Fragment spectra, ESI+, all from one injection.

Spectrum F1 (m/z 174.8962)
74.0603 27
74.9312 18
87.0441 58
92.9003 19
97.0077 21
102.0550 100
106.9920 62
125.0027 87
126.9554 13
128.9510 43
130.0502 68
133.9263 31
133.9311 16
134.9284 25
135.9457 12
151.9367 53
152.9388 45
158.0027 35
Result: Formula: undetermined. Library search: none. Eluted at 0.7 min.

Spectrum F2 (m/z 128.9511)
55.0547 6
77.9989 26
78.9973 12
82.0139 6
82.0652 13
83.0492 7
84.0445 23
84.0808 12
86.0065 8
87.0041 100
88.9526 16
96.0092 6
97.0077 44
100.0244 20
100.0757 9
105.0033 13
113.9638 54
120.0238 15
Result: Formula: undetermined. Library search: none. Eluted at 0.7 min.

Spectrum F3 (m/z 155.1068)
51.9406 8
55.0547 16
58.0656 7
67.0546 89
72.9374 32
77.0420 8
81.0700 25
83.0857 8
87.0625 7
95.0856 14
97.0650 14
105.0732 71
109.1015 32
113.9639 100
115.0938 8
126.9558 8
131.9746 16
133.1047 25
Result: Ion formula C9H15O2+; adduct and structure open. This ion alone may not settle the call. Much of the strong signal is not assigned to this ion. Eluted at 3.5 min.

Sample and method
Mass spectrometer: Q Exactive
Study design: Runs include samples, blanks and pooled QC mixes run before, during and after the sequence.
Data set: Laboratory UC Berkeley Metabolomics
Keywords: metabolomics, LC/MS
